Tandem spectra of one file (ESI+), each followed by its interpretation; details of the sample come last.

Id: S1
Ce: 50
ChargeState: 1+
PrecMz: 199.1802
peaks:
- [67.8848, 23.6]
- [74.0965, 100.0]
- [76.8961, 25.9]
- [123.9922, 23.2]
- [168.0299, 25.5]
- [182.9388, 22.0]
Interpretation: The ion is C11H23N2O+. This scan alone may not settle the call. Much of the strong signal is not assigned to this ion. tR 9.4 min.

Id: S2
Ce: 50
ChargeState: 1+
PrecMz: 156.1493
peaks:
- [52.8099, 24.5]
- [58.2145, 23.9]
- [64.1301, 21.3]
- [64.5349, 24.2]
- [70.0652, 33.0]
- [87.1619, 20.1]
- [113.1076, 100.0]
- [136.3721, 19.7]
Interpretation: Ion C8H18N3+, likely [M+H]+ of C8H17N3; structure open. Much of the strong signal is not assigned to this ion. tR 9.4 min.

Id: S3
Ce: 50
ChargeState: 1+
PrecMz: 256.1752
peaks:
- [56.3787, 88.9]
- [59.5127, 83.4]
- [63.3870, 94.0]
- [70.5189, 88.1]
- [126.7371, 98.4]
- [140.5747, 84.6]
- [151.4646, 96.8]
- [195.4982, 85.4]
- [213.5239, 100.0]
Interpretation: The ion is C10H26NO6+. This ion alone may not settle the call. Much of the strong signal is not assigned to this ion. tR 9.4 min.

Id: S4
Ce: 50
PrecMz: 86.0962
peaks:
- [42.9712, 22.0]
- [44.0496, 27.6, "C2H6N+"]
- [86.0965, 100.0, "C5H12N+ precursor"]
Interpretation: Ion C5H12N+, likely [M+H]+ of C5H11N; structure open. This scan alone may not settle the call. tR 9.4 min.
Chance of each structure: Piperidine, C1CCNCC1 as [M+H]+ 0.28; 4-aminopentan-2-ol, CC(N)CC(C)O as [M+H-H2O]+ 0.05; 3-methylbutan-1-imine, CC(C)CC=N as [M+H]+ 0.03; not listed 0.64

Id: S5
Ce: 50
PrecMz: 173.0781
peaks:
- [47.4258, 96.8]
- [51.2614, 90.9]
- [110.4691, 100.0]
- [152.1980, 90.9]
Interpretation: The ion is C6H14NaO4+. This ion alone may not settle the call. Much of the strong signal is not assigned to this ion. tR 9.4 min.

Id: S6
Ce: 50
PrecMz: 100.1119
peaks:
- [55.0542, 20.3, "C4H7+"]
- [72.0807, 7.2, "C4H10N+"]
- [83.0855, 10.1, "C6H11+"]
- [100.1120, 100.0, "C6H14N+ precursor"]
Interpretation: Ion C6H14N+, likely [M+H]+ of C6H13N; structure open. Likely class: Organonitrogen compounds. tR 9.4 min.
Chance of each structure for C6H13N [M+H]+: Cyclohexylamine, NC1CCCCC1 0.12; 2,2,3,3-tetramethylaziridine, CC1(C)NC1(C)C 0.04; not listed 0.84

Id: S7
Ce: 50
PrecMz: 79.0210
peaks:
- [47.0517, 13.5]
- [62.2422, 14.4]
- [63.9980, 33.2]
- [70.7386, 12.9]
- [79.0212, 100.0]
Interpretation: The ion is C2H7OS+. This scan alone may not settle the call. tR 9.4 min.

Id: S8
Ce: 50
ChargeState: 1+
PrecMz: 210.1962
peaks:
- [52.9292, 60.3]
- [100.1119, 64.7, "C6H14N+"]
- [129.8813, 59.8]
- [139.1230, 100.0, "C8H15N2+"]
Interpretation: Tentative composition C12H24N3+. tR 9.4 min.
Chance of each structure for C12H23N3 [M+H]+: CN=C(NC1CC1C)N1CCC(C)(C)C1 0.16; not listed 0.84

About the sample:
Organism: Homo sapiens (uninfected)
Mass spectrometer: Thermo Orbitrap Exploris 240
Health: uninfected
Material: red blood cells
Dose: 41 µM
Time: 12 h
This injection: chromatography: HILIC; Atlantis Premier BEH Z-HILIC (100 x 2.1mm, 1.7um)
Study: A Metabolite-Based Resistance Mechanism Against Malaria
